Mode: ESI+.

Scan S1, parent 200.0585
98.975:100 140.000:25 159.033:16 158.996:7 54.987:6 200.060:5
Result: Probably not a sample metabolite as such: calcium adduct ion, CaC7H14NO3+. It comes off at 1.3 min.

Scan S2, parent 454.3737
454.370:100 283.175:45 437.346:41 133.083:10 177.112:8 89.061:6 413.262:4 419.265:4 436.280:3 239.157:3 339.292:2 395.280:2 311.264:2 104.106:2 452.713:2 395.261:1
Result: C23H52NO7+; most likely C23H48O7 as [M+NH4]+. No structure assigned. Likely class: Organooxygen compounds. This scan alone may not settle the call. It comes off at 1.4 min.
Candidates for C23H48O7 [M+NH4]+, with the chance of each: CCCCCCCCCCCOCCOCCOCCOCCOCCOCCO 32% | not listed 68%
Fragment ions: 89.061 C4H9O2+ | 177.112 C8H17O4+ | 283.175 C12H27O7+ | 437.346 C23H49O7+ | 454.370 C23H52NO7+ (precursor)

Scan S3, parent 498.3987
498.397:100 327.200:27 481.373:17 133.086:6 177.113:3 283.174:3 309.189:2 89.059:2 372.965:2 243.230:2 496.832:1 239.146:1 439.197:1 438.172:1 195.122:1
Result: C25H56NO8+; most likely C25H52O8 as [M+NH4]+. No structure assigned. Likely class: Organooxygen compounds. It comes off at 1.4 min.
Candidates for C25H52O8 [M+NH4]+, with the chance of each: CCCCCCCCCCCOCCOCCOCCOCCOCCOCCOCCO 30% | CCCCCCCCCC(C)OCCOCCOCCOCCOCCOCCOCCO (in silico) 6% | not listed 64%
Fragment ions: 89.059 C4H9O2+ | 133.086 C6H13O3+ | 177.113 C8H17O4+ | 283.174 C12H27O7+ | 327.200 C14H31O8+ | 481.373 C25H53O8+ | 498.397 C25H56NO8+ (precursor)

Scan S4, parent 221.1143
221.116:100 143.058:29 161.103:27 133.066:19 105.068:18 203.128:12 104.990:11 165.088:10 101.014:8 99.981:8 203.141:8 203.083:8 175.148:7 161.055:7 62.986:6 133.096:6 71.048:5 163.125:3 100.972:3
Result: Best ion formula, uncertain: C11H18NaO3+. Possibly formed in the source. It comes off at 1.4 min.

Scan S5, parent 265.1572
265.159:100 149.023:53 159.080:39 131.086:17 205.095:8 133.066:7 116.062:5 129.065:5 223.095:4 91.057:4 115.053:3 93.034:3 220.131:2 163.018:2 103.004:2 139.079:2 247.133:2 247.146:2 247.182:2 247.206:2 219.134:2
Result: Fragments with one fitting formula: 131.086 C10H11+, 93.034 C6H5O+. No confident formula. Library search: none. It comes off at 1.4 min.

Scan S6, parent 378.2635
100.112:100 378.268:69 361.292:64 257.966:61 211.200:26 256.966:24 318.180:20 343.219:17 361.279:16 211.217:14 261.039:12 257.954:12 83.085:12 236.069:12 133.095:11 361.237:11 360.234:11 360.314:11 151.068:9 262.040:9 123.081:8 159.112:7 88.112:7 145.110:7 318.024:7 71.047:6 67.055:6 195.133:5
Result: Ion formula C22H36NO4+; adduct and structure open. It comes off at 1.4 min.

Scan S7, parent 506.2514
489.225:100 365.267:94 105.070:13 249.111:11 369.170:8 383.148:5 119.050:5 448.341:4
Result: Best ion formula, uncertain: C30H36NO6+. It comes off at 1.4 min.
Fragment ions: 105.070 C8H9+ | 249.111 C14H17O4+ | 369.170 C22H25O5+ | 383.148 C22H23O6+ | 489.225 C30H33O6+

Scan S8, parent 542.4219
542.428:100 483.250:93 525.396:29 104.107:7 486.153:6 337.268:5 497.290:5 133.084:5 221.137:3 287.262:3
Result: Best ion formula, uncertain: C27H60NO9+. This scan alone may not settle the call. It comes off at 1.4 min.

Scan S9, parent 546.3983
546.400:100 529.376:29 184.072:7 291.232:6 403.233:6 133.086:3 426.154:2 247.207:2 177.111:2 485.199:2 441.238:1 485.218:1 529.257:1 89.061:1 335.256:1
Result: Best ion formula, uncertain: C29H56NO8+. This scan alone may not settle the call. It comes off at 1.4 min.

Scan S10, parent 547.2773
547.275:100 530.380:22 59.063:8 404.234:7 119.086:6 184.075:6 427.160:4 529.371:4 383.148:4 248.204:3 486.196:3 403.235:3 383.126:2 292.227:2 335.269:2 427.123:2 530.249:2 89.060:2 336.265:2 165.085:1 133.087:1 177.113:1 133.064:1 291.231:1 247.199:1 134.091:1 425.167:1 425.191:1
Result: Fragments with one fitting formula: 119.086 C9H11+, 89.060 C4H9O2+. No confident formula. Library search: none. It comes off at 1.5 min.

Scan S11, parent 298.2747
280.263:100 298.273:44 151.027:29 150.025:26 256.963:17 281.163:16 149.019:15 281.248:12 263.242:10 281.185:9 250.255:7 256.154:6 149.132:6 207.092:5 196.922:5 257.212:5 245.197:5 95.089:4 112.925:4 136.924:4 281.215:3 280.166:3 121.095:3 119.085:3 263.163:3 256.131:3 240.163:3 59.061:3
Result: Best ion formula, uncertain: C18H36NO2+. This scan alone may not settle the call. It comes off at 1.5 min.
Fragment ions: 149.132 C11H17+ | 280.263 C18H34NO+ | 281.248 C18H33O2+ | 298.273 C18H36NO2+ (precursor)

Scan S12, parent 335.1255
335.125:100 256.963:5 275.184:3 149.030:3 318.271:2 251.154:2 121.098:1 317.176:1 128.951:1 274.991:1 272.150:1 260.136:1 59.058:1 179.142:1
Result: Ion formula C19H20NaO4+; adduct and structure open. Another ion of the same compound would help confirm this. It comes off at 1.5 min.

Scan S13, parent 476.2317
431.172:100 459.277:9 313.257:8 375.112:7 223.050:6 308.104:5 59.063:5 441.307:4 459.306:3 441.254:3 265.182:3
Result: Mass differences fit C2H7N to 431.172. Formula candidates: C31H30N3O2+ (51% of fragment height). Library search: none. It comes off at 1.5 min.

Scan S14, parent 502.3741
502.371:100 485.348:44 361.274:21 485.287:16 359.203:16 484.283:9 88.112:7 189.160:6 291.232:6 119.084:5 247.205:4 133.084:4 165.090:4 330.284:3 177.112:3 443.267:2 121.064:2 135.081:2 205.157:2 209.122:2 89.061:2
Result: Tentatively CCCCCCCCCc1ccc(OCCOCCOCCOCCOCCOCCO)cc1 or a related isomer (C27H48O7, [M+NH4]+). It comes off at 1.5 min.
Candidates for C27H48O7 [M+NH4]+, with the chance of each: CCCCCCCCCc1ccc(OCCOCCOCCOCCOCCOCCO)cc1 37% | CCCCCCC(C)(C)c1ccc(OCCOCCOCCOCCOCCOCCO)cc1 5% | CCC(C)CCC(CC)c1ccc(OCCOCCOCCOCCOCCOCCO)cc1 4% | CCCCCC(C)(CC)c1ccc(OCCOCCOCCOCCOCCOCCO)cc1 3% | not listed 51%
Fragment ions: 121.064 C8H9O+ | 135.081 C9H11O+ | 165.090 C10H13O2+ | 205.157 C14H21O+ | 247.205 C17H27O+ | 359.203 C18H31O7+ | 485.348 C27H49O7+ | 502.371 C27H52NO7+ (precursor)

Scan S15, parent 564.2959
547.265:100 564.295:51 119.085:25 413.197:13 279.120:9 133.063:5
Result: Best ion formula, uncertain: C33H42NO7+. It comes off at 1.5 min.
Fragment ions: 119.085 C9H11+ | 133.063 C9H9O+ | 279.120 C15H19O5+ | 413.197 C24H29O6+ | 547.265 C33H39O7+ | 564.295 C33H42NO7+ (precursor)

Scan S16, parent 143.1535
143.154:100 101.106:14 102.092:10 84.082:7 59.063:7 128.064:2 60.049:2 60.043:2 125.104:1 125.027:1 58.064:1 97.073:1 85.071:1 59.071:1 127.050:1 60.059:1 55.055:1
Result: C8H19N2+; most likely C8H18N2 as [M+H]+. No structure assigned. It comes off at 1.5 min.

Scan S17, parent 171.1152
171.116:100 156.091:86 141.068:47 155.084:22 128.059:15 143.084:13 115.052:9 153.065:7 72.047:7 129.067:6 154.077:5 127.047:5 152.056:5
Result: Mass differences fit C2H4 to 143.084, C4H8 to 115.052. No confident formula. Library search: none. It comes off at 1.5 min.

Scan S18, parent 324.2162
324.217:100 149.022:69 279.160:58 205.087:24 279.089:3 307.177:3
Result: Ion formula C18H30NO4+; adduct and structure open. This scan alone may not settle the call. It comes off at 1.5 min.
Fragment ions: 149.022 C8H5O3+ | 279.160 C16H23O4+ | 324.217 C18H30NO4+ (precursor)

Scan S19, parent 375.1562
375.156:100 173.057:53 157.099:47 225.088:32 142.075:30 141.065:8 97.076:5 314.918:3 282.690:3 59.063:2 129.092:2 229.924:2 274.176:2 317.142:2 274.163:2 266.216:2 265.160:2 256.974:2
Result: C22H24NaO4+; most likely C22H24O4 as [M+Na]+. No structure assigned. It comes off at 1.5 min.
Fragment ions: 173.057 C9H10NaO2+ | 225.088 C13H14NaO2+ | 375.156 C22H24NaO4+ (precursor)

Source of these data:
Species: Mus musculus
Study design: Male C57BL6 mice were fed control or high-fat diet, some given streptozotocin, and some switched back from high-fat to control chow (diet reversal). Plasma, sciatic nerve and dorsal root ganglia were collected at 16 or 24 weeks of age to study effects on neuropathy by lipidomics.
Time: 24 weeks of age
Treatment: high-fat diet
Strain: C57BL/6
Material: sciatic nerve
Title: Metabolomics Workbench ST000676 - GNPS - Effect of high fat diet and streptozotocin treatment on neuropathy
